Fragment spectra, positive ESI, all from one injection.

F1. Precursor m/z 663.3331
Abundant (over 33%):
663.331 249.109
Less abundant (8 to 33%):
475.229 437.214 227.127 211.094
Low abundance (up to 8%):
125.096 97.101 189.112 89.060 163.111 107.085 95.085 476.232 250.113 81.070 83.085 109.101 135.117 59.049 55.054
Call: Tentative composition C33H52NaO12+. This ion alone may not settle the call. Estimated probability 0.71. RT = 6.2 min.
Annotated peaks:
  663.331: C33H52NaO12+ (precursor)
  475.229: C24H36NaO8+ loss of C9H16O4
  437.214: C21H34NaO8+
  249.109: C12H18NaO4+
  227.127: C12H19O4+
  211.094: C9H16NaO4+
  189.112: C9H17O4+
  163.111: C11H15O+
  135.117: C10H15+
  125.096: C8H13O+
  109.101: C8H13+
  107.085: C8H11+
  97.101: C7H13+
  95.085: C7H11+
  89.060: C4H9O2+
  83.085: C6H11+
  81.070: C6H9+
  59.049: C3H7O+
  55.054: C4H7+

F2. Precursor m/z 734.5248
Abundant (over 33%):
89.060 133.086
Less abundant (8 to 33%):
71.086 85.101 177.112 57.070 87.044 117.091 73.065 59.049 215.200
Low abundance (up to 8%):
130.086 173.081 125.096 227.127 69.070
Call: [M+NH4]+ of C35H72O14; a weak lead is CCCCCCCCCOCCOCCOCCOCCOCCOCCOCCOCCOCCOCCOCCOCCOCCO or something close to it. Estimated probability 0.52. RT = 6.2 min.
Ranked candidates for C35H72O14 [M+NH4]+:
  CCCCCCCCCOCCOCCOCCOCCOCCOCCOCCOCCOCCOCCOCCOCCOCCO 0.40
  none of these 0.60
Annotated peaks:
  227.127: C12H19O4+
  215.200: C13H27O2+
  177.112: C8H17O4+
  173.081: C8H13O4+
  133.086: C6H13O3+
  125.096: C8H13O+
  117.091: C6H13O2+
  89.060: C4H9O2+
  87.044: C4H7O2+
  85.101: C6H13+
  73.065: C4H9O+
  71.086: C5H11+
  69.070: C5H9+
  59.049: C3H7O+
  57.070: C4H9+

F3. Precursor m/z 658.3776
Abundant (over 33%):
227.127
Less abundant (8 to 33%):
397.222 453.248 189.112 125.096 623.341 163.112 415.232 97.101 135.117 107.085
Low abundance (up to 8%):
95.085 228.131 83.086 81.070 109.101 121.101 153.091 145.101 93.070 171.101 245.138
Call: Losses from the precursor: H2O + NH3 to 623.341. By mass alone: 171.101 C9H15O3+, 163.112 C11H15O+, 145.101 C11H13+, 135.117 C10H15+, 125.096 C8H13O+, 121.101 C9H13+, 109.101 C8H13+, 107.085 C8H11+, 97.101 C7H13+, 95.085 C7H11+, 93.070 C7H9+, 83.086 C6H11+, 81.070 C6H9+. Formula candidates: C33H56NO12+, score 0.23. RT = 6.2 min

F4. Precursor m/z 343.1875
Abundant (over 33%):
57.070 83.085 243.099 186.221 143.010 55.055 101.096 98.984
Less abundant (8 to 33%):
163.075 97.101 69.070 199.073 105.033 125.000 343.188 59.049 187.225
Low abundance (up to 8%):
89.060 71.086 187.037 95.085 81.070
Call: [M+H]+ of C14H31O7P; a weak lead is bis(2-butoxyethyl) 2-hydroxyethyl phosphate, CCCCOCCOP(=O)(OCCO)OCCOCCCC or something close to it. Estimated probability 0.52. RT = 6.2 min.
Ranked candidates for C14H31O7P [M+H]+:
  bis(2-butoxyethyl) 2-hydroxyethyl phosphate, CCCCOCCOP(=O)(OCCO)OCCOCCCC 0.14
  CCCCOCCOCCOP(=O)(O)OCCOCCCC (in silico) 0.05
  none of these 0.81
Annotated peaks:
  343.188: C14H32O7P+ (precursor)
  243.099: C8H20O6P+ loss of C6H12O
  199.073: C6H16O5P+ loss of C8H16O2
  187.037: C4H12O6P+ loss of C10H20O
  163.075: C10H11O2+ loss of C4H21O5P
  143.010: C2H8O5P+
  125.000: C2H6O4P+
  105.033: C7H5O+
  101.096: C6H13O+
  98.984: H4O4P+
  97.101: C7H13+
  95.085: C7H11+
  89.060: C4H9O2+
  83.085: C6H11+
  81.070: C6H9+
  71.086: C5H11+
  69.070: C5H9+
  59.049: C3H7O+
  57.070: C4H9+
  55.055: C4H7+

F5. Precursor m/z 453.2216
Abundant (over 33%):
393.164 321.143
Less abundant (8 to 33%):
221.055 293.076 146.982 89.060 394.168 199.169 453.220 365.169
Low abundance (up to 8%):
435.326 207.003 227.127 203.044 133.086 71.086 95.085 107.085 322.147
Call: By mass alone: 133.086 C6H13O3+, 89.060 C4H9O2+. Formula candidates: C18H39NaO9P+, score 0.15. RT = 6.2 min

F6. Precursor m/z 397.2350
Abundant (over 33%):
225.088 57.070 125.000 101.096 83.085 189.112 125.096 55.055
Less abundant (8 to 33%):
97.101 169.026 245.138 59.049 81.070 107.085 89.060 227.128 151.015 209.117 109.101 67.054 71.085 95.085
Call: By mass alone: 125.096 C8H13O+, 109.101 C8H13+, 107.085 C8H11+, 101.096 C6H13O+, 97.101 C7H13+, 95.085 C7H11+, 89.060 C4H9O2+, 83.085 C6H11+, 81.070 C6H9+, 71.085 C5H11+, 67.054 C5H7+, 59.049 C3H7O+, 57.070 C4H9+, 55.055 C4H7+. Formula candidates: C18H38O7P+, score 0.43. RT = 6.2 min

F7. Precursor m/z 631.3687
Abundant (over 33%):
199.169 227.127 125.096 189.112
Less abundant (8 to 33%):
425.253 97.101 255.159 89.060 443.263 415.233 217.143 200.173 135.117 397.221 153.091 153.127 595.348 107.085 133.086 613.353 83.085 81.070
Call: Tentative composition C32H55O12+. RT = 6.2 min.
Annotated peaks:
  595.348: C32H51O10+ loss of 2 H2O
  443.263: C23H39O8+ loss of C9H16O4
  425.253: C23H37O7+
  415.233: C21H35O8+
  397.221: C21H33O7+
  255.159: C14H23O4+
  227.127: C12H19O4+
  217.143: C11H21O4+
  199.169: C12H23O2+
  189.112: C9H17O4+
  153.127: C10H17O+
  153.091: C9H13O2+
  135.117: C10H15+
  133.086: C6H13O3+
  125.096: C8H13O+
  107.085: C8H11+
  97.101: C7H13+
  89.060: C4H9O2+
  83.085: C6H11+
  81.070: C6H9+

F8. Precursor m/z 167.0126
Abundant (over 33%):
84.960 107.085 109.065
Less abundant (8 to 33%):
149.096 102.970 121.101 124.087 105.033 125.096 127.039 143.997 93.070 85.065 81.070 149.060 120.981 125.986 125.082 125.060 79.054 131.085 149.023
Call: Reads as calcium adduct ion (CaC5H7N2O2+). A better scan would help confirm this. Estimated probability 0.87. RT = 6.2 min

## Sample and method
Source given for the study: built environment
Mass spectrometer: Q Exactive
Study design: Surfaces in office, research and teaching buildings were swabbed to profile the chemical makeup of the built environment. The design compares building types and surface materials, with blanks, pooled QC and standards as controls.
Setting: research building
Surface location: floor_Lab
Method: C18 positive ESI Q Exactive Plus
Extract: 50% ethanol
Material: linoleum surface swab
Project: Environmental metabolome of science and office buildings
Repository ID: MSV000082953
